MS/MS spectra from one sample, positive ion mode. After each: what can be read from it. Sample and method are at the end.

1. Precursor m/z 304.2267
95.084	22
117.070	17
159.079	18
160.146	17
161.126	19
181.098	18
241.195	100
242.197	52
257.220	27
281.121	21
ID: The ion is C19H30NO2+. Much of the strong signal is not assigned to this ion. Elutes at 6.7 min.

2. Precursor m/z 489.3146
147.135	8
189.034	12
199.019	8
265.064	73
266.070	10
321.133	100
322.116	15
322.138	17
377.190	75 C21H30O4P+
378.196	27 C21H31O4P+•
ID: Ion C29H46O4P+, likely [M+H]+ of C29H45O4P; structure open. This scan alone may not settle the call. Elutes at 8.6 min.
Ranked candidates for C29H45O4P [M+H]+: bis(2,4-ditert-butylphenyl) methyl phosphate, COP(=O)(Oc1ccc(C(C)(C)C)cc1C(C)(C)C)Oc1ccc(C(C)(C)C)cc1C(C)(C)C: 0.30; Cc1cc(C(C)(C)C)c(OP(=O)(O)Oc2ccc(C(C)(C)C)cc2C(C)(C)C)c(C(C)(C)C)c1 (in silico): 0.07; other: 0.63

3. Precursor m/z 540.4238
102.088	10
116.070	26 C5H10NO2+
123.117	15 C9H15+
136.002	8
283.262	23 C18H35O2+
284.263	14
340.321	100 C21H42NO2+
341.315	15
343.231	7
540.427	13 C31H58NO6+ (precursor)
ID: Best ion formula, uncertain: C31H58NO6+. Elutes at 6.9 min.

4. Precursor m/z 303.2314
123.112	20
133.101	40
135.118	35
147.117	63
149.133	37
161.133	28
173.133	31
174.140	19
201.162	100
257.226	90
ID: The ion is C20H31O2+. Elutes at 7.1 min.

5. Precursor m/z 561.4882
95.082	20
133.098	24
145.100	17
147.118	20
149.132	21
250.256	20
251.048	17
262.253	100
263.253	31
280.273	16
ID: Best ion formula, uncertain: C36H65O4+. Much of the strong signal is not assigned to this ion. Elutes at 9.2 min.

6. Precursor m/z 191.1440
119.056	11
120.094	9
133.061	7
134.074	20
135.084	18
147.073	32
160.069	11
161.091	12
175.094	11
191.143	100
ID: Best ion formula, uncertain: C13H19O+. This scan alone may not settle the call. Much of the strong signal is not assigned to this ion. Elutes at 6.8 min.

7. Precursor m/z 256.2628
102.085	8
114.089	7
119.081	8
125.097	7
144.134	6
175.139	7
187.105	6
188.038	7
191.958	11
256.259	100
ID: No annotation. Elutes at 7.2 min.

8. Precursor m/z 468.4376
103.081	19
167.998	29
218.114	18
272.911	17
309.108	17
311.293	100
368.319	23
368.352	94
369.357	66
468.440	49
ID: Best ion formula, uncertain: C29H58NO3+. This scan alone may not settle the call. Elutes at 7.4 min.

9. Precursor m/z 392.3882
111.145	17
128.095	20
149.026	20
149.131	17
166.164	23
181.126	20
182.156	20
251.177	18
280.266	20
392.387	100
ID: Best ion formula, uncertain: C26H50NO+. This scan alone may not settle the call. Much of the strong signal is not assigned to this ion. Elutes at 8.9 min.

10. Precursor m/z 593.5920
138.085	9
276.269	9 C19H34N+
309.303	18
309.361	14
310.312	100 C20H40NO+
311.340	19
327.323	28 C21H43O2+
327.347	25
328.327	9
328.367	9
ID: Tentatively CCCCCCCCCCCCCCCCCC(=O)NCCNC(=O)CCCCCCCCCCCCCCCCC or a related isomer (C38H76N2O2, [M+H]+). This scan alone may not settle the call. Elutes at 9.5 min.
Ranked candidates for C38H76N2O2 [M+H]+: CCCCCCCCCCCCCCCCCC(=O)NCCNC(=O)CCCCCCCCCCCCCCCCC: 0.56; other: 0.44

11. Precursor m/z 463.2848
131.043	26
154.096	14
355.224	94 C21H32NaO3+
355.239	100
356.200	14 C22H28O4+•
356.245	51
368.809	14
398.241	19 C23H35NaO4+•
429.312	13
447.330	18
ID: Best ion formula, uncertain: C28H40NaO4+. This scan alone may not settle the call. Elutes at 7.6 min.
Ranked candidates for C28H40O4 [M+Na]+: Jiangxienone, CC(C)C(C)C=CC(C)C1CCC2C(=CC(=O)OC3(C)CCC=CC3=O)C(=O)CCC21C: 0.20; other: 0.80

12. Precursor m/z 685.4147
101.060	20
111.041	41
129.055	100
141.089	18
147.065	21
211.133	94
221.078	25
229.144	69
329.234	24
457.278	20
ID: Unassigned. Elutes at 7.3 min.

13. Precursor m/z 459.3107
107.088	15
135.081	17 C9H11O+
149.132	84 C11H17+
185.133	23 C14H17+
191.108	63 C12H15O2+
219.213	15
245.156	18
315.232	100 C21H31O2+
316.237	15
459.307	16 C28H43O5+ (precursor)
ID: Best ion formula, uncertain: C28H43O5+. This scan alone may not settle the call. Elutes at 7.4 min.

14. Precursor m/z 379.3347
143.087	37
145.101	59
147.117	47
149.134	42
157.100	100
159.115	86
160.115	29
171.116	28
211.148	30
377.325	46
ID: Best ion formula, uncertain: C28H43+. This scan alone may not settle the call. Much of the strong signal is not assigned to this ion. Elutes at 9.2 min.

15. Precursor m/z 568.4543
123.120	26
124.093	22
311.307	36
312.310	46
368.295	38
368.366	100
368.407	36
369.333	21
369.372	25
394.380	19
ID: Best ion formula, uncertain: C33H62NO6+. This scan alone may not settle the call. Elutes at 7.5 min.

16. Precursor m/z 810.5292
95.085	11 C7H11+
116.069	24
121.102	13 C9H13+
123.115	9
184.074	14 C5H15NO4P+
263.236	13 C18H31O+
597.490	100
598.496	43
599.507	15
750.554	8
ID: Likely the lipid PS 38:5 (C44H76NO10P, [M+H]+). Elutes at 8.9 min.

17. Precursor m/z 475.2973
167.097	13
202.134	14 C14H18O+•
217.162	15
219.110	20
251.045	63 C12H12O4P+
307.110	100 C16H20O4P+
308.104	14
309.106	12
363.171	79 C20H28O4P+
396.155	12
ID: [M+H]+ of C28H43O4P; best candidate, uncertain: bis(2,4-ditert-butylphenyl) hydrogen phosphate, CC(C)(C)c1ccc(OP(=O)(O)Oc2ccc(C(C)(C)C)cc2C(C)(C)C)c(C(C)(C)C)c1. Likely class: Organic phosphoric acids and derivatives. This scan alone may not settle the call. Elutes at 7.2 min.
Ranked candidates for C28H43O4P [M+H]+: bis(2,4-ditert-butylphenyl) hydrogen phosphate, CC(C)(C)c1ccc(OP(=O)(O)Oc2ccc(C(C)(C)C)cc2C(C)(C)C)c(C(C)(C)C)c1: 0.63; other: 0.37

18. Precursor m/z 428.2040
163.111	26 C11H15O+
167.997	23
191.143	85 C13H19O+
211.150	26 C13H23S+
261.021	30
316.080	53 C17H18NOS2+
317.081	33
372.146	38 C21H26NOS2+ (loss of C4H8)
411.363	29
428.207	100 C25H34NOS2+ (precursor)
ID: Best ion formula, uncertain: C25H34NOS2+. This scan alone may not settle the call. Elutes at 8.6 min.

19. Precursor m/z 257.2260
105.070	29 C8H9+
118.097	14
131.086	9 C10H11+
133.101	100 C10H13+
134.102	14
135.109	9
145.098	8
147.047	12
147.119	8
167.071	11
ID: Best ion formula, uncertain: C19H29+. May be an in-source fragment. Elutes at 7.0 min.

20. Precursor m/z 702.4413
111.043	66 C6H7O2+
129.053	29
141.090	17 C8H13O2+
175.111	22 C12H15O+
211.131	100
212.132	22
229.144	44 C12H21O4+
439.270	29 C24H39O7+
457.270	23 C23H39NO8+•
561.490	28
ID: Best ion formula, uncertain: C36H64NO12+. Elutes at 7.3 min.

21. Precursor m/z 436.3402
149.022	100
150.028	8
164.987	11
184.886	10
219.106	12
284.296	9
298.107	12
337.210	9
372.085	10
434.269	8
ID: Best ion formula, uncertain: C26H46NO4+. This scan alone may not settle the call. Much of the strong signal is not assigned to this ion. Elutes at 8.5 min.

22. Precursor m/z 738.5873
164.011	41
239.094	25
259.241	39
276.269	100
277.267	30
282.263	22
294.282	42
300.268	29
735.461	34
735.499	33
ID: Best ion formula, uncertain: C43H80NO8+. Much of the strong signal is not assigned to this ion. Elutes at 9.3 min.

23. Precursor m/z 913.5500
111.044	78 C6H7O2+
129.055	100 C6H9O3+
147.067	46
175.110	25
211.135	99
229.138	64
230.154	18
305.985	17 C9H6O12+•
340.191	24 C18H28O6+•
457.266	64 C20H41O11+
ID: Best ion formula, uncertain: C48H81O16+. Elutes at 7.9 min.
Ranked candidates for C48H80O16 [M+H]+: CC(=CCC(O)C(C)C1CCC2(C)C3CCC4C(C)(C)C(OC5OC(C)C(OC6OC(CO)C(O)C(O)C6O)C(O)C5OC5OC(C)C(O)C(O)C5O)CCC45CC35CCC12C)CO: 0.20; CC1OC(OC2C(COC3OC(CO)C(O)C(O)C3O)OC(OC3CCC4(C)C(CCC5(C)C4CC=C4C6CC(C)(C)CCC6(CO)CCC45C)C3(C)C)C(O)C2O)C(O)C(O)C1O: 0.05; CC(=CCC(O)C(C)C1CCC2(C)C3CCC4C(C)(C)C(OC5OC(C)C(OC6OC(COC7OC(C)C(O)C(O)C7O)C(O)C(O)C6O)C(O)C5O)CCC45CC35CCC12C)CO: 0.04; other: 0.71

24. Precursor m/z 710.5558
119.092	13
259.236	19
264.265	13
272.258	12 C16H34NO2+
276.270	100 C19H34N+
277.269	15
290.143	13
294.277	15
308.155	18
530.490	12
ID: Ion C41H76NO8+, likely [M+H-H2O]+ of C41H77NO9; structure open. Likely class: Sphingolipids. Elutes at 8.8 min.

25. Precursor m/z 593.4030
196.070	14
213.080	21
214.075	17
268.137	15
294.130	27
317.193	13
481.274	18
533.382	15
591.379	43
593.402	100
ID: Best ion formula, uncertain: C32H58NaO8+. This scan alone may not settle the call. Elutes at 8.7 min.

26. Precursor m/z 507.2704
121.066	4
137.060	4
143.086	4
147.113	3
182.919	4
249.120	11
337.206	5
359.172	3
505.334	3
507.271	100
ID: Best ion formula, uncertain: C29H40NaO6+. This ion alone may not settle the call. Elutes at 7.1 min.

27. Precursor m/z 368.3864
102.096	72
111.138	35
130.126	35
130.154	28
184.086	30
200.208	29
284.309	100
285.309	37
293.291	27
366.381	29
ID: The ion is C24H50NO+. This scan alone may not settle the call. Elutes at 9.5 min.

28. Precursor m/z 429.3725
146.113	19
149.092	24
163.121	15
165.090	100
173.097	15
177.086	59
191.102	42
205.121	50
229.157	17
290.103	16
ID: The ion is C29H49O2+. Much of the strong signal is not assigned to this ion. Elutes at 9.1 min.

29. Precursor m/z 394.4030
102.087	9
107.083	7
133.128	7
171.113	10
197.130	7
277.201	8
312.326	100 C20H42NO+ (loss of C6H10)
313.325	22
392.389	9
394.403	33 C26H52NO+ (precursor)
ID: Best ion formula, uncertain: C26H52NO+. Elutes at 9.0 min.

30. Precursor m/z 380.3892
298.309	100 C19H40NO+ (loss of C6H10)
299.314	17
380.387	32 C25H50NO+ (precursor)
ID: The ion is C25H50NO+. This scan alone may not settle the call. Elutes at 9.1 min.

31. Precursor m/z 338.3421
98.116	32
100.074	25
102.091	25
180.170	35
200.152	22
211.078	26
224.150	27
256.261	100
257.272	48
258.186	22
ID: Ion C22H44NO+, likely [M+H]+ of C22H43NO; structure open. Much of the strong signal is not assigned to this ion. Elutes at 8.9 min.

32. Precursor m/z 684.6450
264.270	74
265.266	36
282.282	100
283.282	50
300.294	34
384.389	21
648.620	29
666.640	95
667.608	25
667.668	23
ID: Best ion formula, uncertain: C42H86NO5+. Elutes at 9.3 min.

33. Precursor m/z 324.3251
242.248	100 C15H32NO+ (loss of C6H10)
243.248	15
324.322	12
ID: Ion C21H42NO+, likely [M+H]+ of C21H41NO; structure open. This scan alone may not settle the call. Elutes at 8.1 min.
Ranked candidates for C21H41NO [M+H]+: CCCCCCCCCCCCCCC(=O)NC1CCCCC1 (in silico): 0.20; other: 0.80

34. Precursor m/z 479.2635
156.055	100
157.057	21
184.088	15
189.050	10
205.030	19
317.152	17
318.163	78 C17H27NaO2S+•
319.167	17
367.132	25
479.266	35 C25H44NaO3S2+ (precursor)
ID: Best ion formula, uncertain: C25H44NaO3S2+. Elutes at 6.8 min.

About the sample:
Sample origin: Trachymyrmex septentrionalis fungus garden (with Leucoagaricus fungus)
MS platform: maXis
Run details: health: healthy; method: UPLC C18 reversed phase, maXis Q-TOF, ESI positive; material: fungus garden; extract: dichloromethane-methanol 2:1; latitude and longitude as deposited: 33.08 N, 81.77 W; setting: Georgia (colony collection site)
Data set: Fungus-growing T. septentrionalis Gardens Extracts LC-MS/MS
Keywords: Trachymyrmex septentrionalis
